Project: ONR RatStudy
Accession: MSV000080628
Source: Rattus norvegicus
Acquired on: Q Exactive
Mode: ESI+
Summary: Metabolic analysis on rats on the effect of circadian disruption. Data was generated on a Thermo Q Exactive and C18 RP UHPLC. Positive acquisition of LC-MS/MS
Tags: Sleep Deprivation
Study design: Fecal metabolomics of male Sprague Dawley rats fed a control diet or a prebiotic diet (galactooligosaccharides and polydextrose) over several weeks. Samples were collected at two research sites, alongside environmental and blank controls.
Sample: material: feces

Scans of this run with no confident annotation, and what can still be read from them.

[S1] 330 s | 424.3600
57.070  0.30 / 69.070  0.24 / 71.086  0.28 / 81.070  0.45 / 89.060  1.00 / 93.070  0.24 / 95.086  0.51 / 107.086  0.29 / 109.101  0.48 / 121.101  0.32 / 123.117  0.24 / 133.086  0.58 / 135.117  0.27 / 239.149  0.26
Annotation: [M+NH4]+ of C22H46O6; a weak lead is Laureth-5, CCCCCCCCCCCCOCCOCCOCCOCCOCCO or something close to it. This scan alone may not settle the call.
Ranked candidates for C22H46O6 [M+NH4]+: Laureth-5, CCCCCCCCCCCCOCCOCCOCCOCCOCCO: 0.35; CCCCCCCCCCC(C)OCCOCCOCCOCCOCCO: 0.12; CCCCCCCCCC(CC)OCCOCCOCCOCCOCCO: 0.07; CCCCCCCC(CCCC)OCCOCCOCCOCCOCCO: 0.03; not listed: 0.43
Annotated peaks: 57.070 = C4H9+; 69.070 = C5H9+; 71.086 = C5H11+; 81.070 = C6H9+; 93.070 = C7H9+; 95.086 = C7H11+; 107.086 = C8H11+; 109.101 = C8H13+; 121.101 = C9H13+; 123.117 = C9H15+; 135.117 = C10H15+; 239.149 = C10H23O6+

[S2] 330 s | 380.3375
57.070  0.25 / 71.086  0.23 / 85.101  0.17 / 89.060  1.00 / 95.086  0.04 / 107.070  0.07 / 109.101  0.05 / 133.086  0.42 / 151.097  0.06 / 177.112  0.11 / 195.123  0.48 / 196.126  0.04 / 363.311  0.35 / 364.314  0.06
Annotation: [M+NH4]+ of C20H42O5; probably 3,6,9,12-Tetraoxatetracosan-1-ol, CCCCCCCCCCCCOCCOCCOCCOCCO or a near isomer. Likely class: Organooxygen compounds.
Ranked candidates for C20H42O5 [M+NH4]+: 3,6,9,12-Tetraoxatetracosan-1-ol, CCCCCCCCCCCCOCCOCCOCCOCCO: 0.80; 2-[2-[2-[2-(3-methylundecoxy)ethoxy]ethoxy]ethoxy]ethanol, CCCCCCCCC(C)CCOCCOCCOCCOCCO: 0.06; not listed: 0.14
Annotated peaks: 57.070 = C4H9+; 71.086 = C5H11+; 85.101 = C6H13+; 95.086 = C7H11+; 107.070 = C4H11O3+; 109.101 = C8H13+; 151.097 = C6H15O4+; 195.123 = C8H19O5+; 363.311 = C20H43O5+ (NH3 lost)

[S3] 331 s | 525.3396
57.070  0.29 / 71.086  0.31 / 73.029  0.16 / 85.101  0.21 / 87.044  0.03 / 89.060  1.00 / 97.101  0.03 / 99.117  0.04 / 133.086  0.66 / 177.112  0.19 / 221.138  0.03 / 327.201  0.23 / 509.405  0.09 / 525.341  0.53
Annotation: By mass alone: 89.060 C4H9O2+, 85.101 C6H13+, 73.029 C3H5O2+, 71.086 C5H11+, 57.070 C4H9+. Commonly read as 89.060 (polyethylene glycol unit), though other structures fit. Candidate ion formulas, none certain: C29H49O8+ 0.20. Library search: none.

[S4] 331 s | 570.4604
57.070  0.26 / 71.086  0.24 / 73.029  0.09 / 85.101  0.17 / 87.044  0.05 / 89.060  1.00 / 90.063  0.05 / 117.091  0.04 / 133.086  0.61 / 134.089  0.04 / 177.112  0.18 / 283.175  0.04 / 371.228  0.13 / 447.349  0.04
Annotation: [M+NH4]+ of C29H60O9; a weak lead is CCCCCCCCCCCCCOCCOCCOCCOCCOCCOCCOCCOCCO or something close to it. Likely class: Organooxygen compounds.
Ranked candidates for C29H60O9 [M+NH4]+: CCCCCCCCCCCCCOCCOCCOCCOCCOCCOCCOCCOCCO: 0.53; CC(C)CCCCCCCCCCOCCOCCOCCOCCOCCOCCOCCOCCO: 0.05; CCCCCCCCCCCC(C)OCCOCCOCCOCCOCCOCCOCCOCCO: 0.04; not listed: 0.38
Annotated peaks: 57.070 = C4H9+; 71.086 = C5H11+; 73.029 = C3H5O2+; 85.101 = C6H13+; 87.044 = C4H7O2+; 89.060 = C4H9O2+; 117.091 = C6H13O2+; 133.086 = C6H13O3+; 177.112 = C8H17O4+; 371.228 = C16H35O9+

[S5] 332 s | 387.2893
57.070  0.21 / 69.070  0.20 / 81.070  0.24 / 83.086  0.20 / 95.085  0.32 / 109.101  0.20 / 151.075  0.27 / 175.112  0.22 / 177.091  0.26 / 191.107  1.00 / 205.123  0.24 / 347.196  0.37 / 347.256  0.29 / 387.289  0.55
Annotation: Best ion formula, uncertain: C25H39O3+.
Annotated peaks: 57.070 = C4H9+; 69.070 = C5H9+; 81.070 = C6H9+; 83.086 = C6H11+; 95.085 = C7H11+; 109.101 = C8H13+; 151.075 = C9H11O2+; 175.112 = C12H15O+; 177.091 = C11H13O2+; 191.107 = C12H15O2+; 205.123 = C13H17O2+; 387.289 = precursor

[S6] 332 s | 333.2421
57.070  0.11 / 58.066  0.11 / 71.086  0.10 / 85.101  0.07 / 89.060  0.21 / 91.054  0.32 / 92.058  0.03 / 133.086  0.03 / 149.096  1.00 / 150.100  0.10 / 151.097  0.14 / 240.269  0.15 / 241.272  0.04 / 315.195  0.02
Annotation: Best ion formula, uncertain: C19H34NaO3+. This scan alone may not settle the call.
Annotated peaks: 57.070 = C4H9+; 71.086 = C5H11+; 85.101 = C6H13+; 91.054 = C7H7+; 149.096 = C10H13O+

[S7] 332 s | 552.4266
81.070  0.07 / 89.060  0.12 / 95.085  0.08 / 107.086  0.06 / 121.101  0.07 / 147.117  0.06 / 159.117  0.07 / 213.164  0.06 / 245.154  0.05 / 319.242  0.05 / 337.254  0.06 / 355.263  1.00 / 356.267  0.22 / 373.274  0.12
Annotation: Composition C32H58NO6+; not identified further. Some main peaks are unassigned, so the spectrum may be mixed.

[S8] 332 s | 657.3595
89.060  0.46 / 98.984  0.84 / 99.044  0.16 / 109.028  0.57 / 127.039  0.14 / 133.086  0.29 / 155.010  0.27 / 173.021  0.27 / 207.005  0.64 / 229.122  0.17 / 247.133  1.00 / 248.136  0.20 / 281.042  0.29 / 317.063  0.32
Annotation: By mass alone: 89.060 C4H9O2+. Commonly read as 89.060 (polyethylene glycol unit), though other structures fit. Formula: undetermined. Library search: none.

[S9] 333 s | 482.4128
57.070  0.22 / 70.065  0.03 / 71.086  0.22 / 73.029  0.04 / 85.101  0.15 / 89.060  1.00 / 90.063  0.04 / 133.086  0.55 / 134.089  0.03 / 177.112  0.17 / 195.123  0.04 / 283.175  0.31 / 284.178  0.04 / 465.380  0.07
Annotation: By mass alone: 89.060 C4H9O2+, 85.101 C6H13+, 71.086 C5H11+, 57.070 C4H9+. Commonly read as 89.060 (polyethylene glycol unit), though other structures fit. Formula: undetermined. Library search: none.

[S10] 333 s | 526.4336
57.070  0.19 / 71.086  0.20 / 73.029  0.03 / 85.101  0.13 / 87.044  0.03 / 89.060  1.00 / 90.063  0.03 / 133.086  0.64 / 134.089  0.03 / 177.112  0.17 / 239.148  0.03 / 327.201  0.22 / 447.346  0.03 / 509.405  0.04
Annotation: [M+NH4]+ of C27H56O8; a weak lead is CCCCCCCCCCCCCOCCOCCOCCOCCOCCOCCOCCO or something close to it. Likely class: Organooxygen compounds.
Ranked candidates for C27H56O8 [M+NH4]+: CCCCCCCCCCCCCOCCOCCOCCOCCOCCOCCOCCO: 0.69; CC(C)CCCCCCCCCCOCCOCCOCCOCCOCCOCCOCCO: 0.04; not listed: 0.27
Annotated peaks: 57.070 = C4H9+; 71.086 = C5H11+; 85.101 = C6H13+; 327.201 = C14H31O8+

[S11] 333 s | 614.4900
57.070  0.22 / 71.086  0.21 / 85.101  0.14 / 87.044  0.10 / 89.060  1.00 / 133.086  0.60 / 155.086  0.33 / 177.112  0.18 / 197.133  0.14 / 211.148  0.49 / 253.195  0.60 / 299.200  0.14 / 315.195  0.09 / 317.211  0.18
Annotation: By mass alone: 155.086 C12H11+, 89.060 C4H9O2+, 87.044 C4H7O2+, 85.101 C6H13+, 71.086 C5H11+, 57.070 C4H9+. Commonly read as 89.060 (polyethylene glycol unit), though other structures fit. Formula: undetermined. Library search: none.

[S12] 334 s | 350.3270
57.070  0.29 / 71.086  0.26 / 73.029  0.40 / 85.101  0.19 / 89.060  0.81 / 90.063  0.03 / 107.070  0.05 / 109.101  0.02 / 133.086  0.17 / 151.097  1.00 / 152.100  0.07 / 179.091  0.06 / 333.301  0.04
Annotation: [M+NH4]+ of C19H40O4; a weak lead is 2-[2-(2-tridecoxyethoxy)ethoxy]ethanol, CCCCCCCCCCCCCOCCOCCOCCO or something close to it. Likely class: Organooxygen compounds.
Ranked candidates for C19H40O4 [M+NH4]+: 2-[2-(2-tridecoxyethoxy)ethoxy]ethanol, CCCCCCCCCCCCCOCCOCCOCCO: 0.58; 2-[2-[2-(11-methyldodecoxy)ethoxy]ethoxy]ethanol, CC(C)CCCCCCCCCCOCCOCCOCCO: 0.07; not listed: 0.35
Annotated peaks: 57.070 = C4H9+; 71.086 = C5H11+; 73.029 = C3H5O2+; 85.101 = C6H13+; 107.070 = C4H11O3+; 151.097 = C6H15O4+; 333.301 = C19H41O4+ (NH3 lost)

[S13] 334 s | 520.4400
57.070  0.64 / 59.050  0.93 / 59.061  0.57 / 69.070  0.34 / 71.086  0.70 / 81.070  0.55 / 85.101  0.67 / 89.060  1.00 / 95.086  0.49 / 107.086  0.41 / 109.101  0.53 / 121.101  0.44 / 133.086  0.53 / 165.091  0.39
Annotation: By mass alone: 121.101 C9H13+, 109.101 C8H13+, 107.086 C8H11+, 95.086 C7H11+, 89.060 C4H9O2+, 85.101 C6H13+, 81.070 C6H9+, 71.086 C5H11+, 69.070 C5H9+, 59.061 C2H7N2+, 59.050 C3H7O+, 57.070 C4H9+. Commonly read as 89.060 (polyethylene glycol unit), though other structures fit. Formula: undetermined. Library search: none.

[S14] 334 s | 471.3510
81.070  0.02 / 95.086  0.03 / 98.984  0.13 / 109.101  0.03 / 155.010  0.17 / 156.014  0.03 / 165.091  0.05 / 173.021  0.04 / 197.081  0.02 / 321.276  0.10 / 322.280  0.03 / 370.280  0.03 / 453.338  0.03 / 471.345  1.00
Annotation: Losses from the precursor: H2O to 453.338. By mass alone: 109.101 C8H13+, 95.086 C7H11+, 81.070 C6H9+. Formula: undetermined. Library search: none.

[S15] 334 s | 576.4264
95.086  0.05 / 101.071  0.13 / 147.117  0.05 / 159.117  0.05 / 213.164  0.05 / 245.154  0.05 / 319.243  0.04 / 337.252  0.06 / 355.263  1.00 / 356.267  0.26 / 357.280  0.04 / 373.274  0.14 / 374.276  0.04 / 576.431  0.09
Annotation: By mass alone: 159.117 C12H15+, 147.117 C11H15+, 101.071 C4H9N2O+, 95.086 C7H11+. Formula: undetermined. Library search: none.
